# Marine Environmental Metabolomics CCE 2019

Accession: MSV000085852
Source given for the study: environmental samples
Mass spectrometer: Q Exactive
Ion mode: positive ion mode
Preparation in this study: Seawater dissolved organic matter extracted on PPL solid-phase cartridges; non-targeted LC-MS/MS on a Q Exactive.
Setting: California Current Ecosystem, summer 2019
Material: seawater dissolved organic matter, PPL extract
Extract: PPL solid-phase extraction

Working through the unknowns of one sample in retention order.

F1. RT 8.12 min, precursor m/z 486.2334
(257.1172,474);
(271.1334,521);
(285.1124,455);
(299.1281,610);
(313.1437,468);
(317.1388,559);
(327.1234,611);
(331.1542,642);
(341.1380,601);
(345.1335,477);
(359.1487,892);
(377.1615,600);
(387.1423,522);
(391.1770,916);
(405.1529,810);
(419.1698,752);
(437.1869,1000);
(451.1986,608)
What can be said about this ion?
C23H36NO10+; most likely C23H32O10 as [M+NH4]+. No structure assigned.

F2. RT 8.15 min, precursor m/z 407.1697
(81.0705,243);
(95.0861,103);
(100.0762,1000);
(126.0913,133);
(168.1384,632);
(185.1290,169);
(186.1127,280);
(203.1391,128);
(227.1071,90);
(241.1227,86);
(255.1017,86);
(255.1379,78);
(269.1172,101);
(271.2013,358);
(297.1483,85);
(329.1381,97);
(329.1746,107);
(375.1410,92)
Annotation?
Best ion formula, uncertain: C21H27O8+. A better scan would help confirm this. Some main peaks are unassigned, so the spectrum may be mixed.

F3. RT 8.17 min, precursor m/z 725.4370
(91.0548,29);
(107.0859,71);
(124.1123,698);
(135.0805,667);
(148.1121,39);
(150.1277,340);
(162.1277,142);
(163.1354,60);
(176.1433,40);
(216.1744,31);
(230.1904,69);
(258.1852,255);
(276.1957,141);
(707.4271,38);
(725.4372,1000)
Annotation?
Candidate ion formulas, none certain: C41H61N2O9+ 0.57. If right, neutral C41H60N2O9, [M+H]+. Assuming C41H61N2O9+: assigned ions: 707.4271 C41H59N2O8+, 276.1957 C17H26NO2+, 258.1852 C17H24NO+, 230.1904 C16H24N+, 216.1744 C15H22N+, 176.1433 C12H18N+, 162.1277 C11H16N+, 150.1277 C10H16N+, 148.1121 C10H14N+, 135.0805 C9H11O+, 124.1123 C8H14N+, 107.0859 C8H11+, 91.0548 C7H7+.

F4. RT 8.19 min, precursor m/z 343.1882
(83.0862,417) = C6H11+;
(98.9846,818) = H4O4P+;
(101.0965,342) = C6H13O+;
(107.0859,260) = C8H11+;
(119.0860,246) = C9H11+;
(125.0001,269) = C2H6O4P+;
(143.0105,721) = C2H8O5P+;
(145.1013,288);
(159.0804,263) = C11H11O+;
(173.0962,298) = C12H13O+;
(191.1067,260) = C12H15O2+;
(199.0735,319) = C6H16O5P+;
(201.0914,265);
(205.0857,363);
(205.1221,275) = C13H17O2+;
(233.1160,249);
(243.0994,1000) = C8H20O6P+;
(343.1905,571) = C14H32O7P+ precursor
Best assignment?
C14H32O7P+; most likely C14H31O7P as [M+H]+. No structure assigned.
Candidates for C14H31O7P [M+H]+, with the chance of each: bis(2-butoxyethyl) 2-hydroxyethyl phosphate, CCCCOCCOP(=O)(OCCO)OCCOCCCC (18%); something else (82%)

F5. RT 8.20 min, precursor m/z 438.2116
(213.1274,360) = C15H17O+;
(227.1071,735) = C15H15O2+;
(241.1219,489) = C16H17O2+;
(269.1176,646);
(283.1332,465);
(287.1279,418) = C17H19O4+;
(297.1487,372) = C19H21O3+;
(301.1437,475) = C18H21O4+;
(311.1282,705) = C19H19O4+;
(315.1599,405) = C19H23O4+;
(329.1385,633) = C19H21O5+;
(343.1543,797) = C20H23O5+;
(357.1333,415) = C20H21O6+;
(361.1646,639) = C20H25O6+;
(371.1488,702) = C21H23O6+;
(389.1586,1000);
(403.1698,706);
(421.1821,722)
What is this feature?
C22H32NO8+; most likely C22H28O8 as [M+NH4]+. No structure assigned.

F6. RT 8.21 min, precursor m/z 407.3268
(81.0705,236) = C6H9+;
(95.0860,66) = C7H11+;
(100.0762,1000) = C5H10NO+;
(125.1076,78) = C7H13N2+;
(126.0916,135) = C7H12NO+;
(168.1384,817) = C10H18NO+;
(185.1286,202) = C9H17N2O2+;
(186.1126,323) = C9H16NO3+;
(203.1391,171) = C9H19N2O3+;
(271.2016,456) = C14H27N2O3+;
(407.3271,489) = C24H43N2O3+ precursor
What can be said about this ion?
C24H43N2O3+; most likely C24H42N2O3 as [M+H]+. No structure assigned.

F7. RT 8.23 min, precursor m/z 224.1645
(110.0605,51) = C6H8NO+;
(136.0757,48) = C8H10NO+;
(138.0914,148) = C8H12NO+;
(152.1071,40) = C9H14NO+;
(163.0994,35);
(164.1068,226) = C10H14NO+;
(178.1227,43) = C11H16NO+;
(206.1540,702) = C13H20NO+;
(224.1645,1000) = C13H22NO2+ precursor
Best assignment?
C13H22NO2+; most likely C13H21NO2 as [M+H]+. No structure assigned.

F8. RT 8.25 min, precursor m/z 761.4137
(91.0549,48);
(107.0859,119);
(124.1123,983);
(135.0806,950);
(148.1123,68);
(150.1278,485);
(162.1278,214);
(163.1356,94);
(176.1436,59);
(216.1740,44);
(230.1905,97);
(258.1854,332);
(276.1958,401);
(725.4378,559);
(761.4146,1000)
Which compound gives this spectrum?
Precursor loses HCl to 725.4378. Small ions: 162.1278 C11H16N+, 150.1278 C10H16N+, 148.1123 C10H14N+, 135.0806 C9H11O+, 124.1123 C8H14N+, 107.0859 C8H11+.
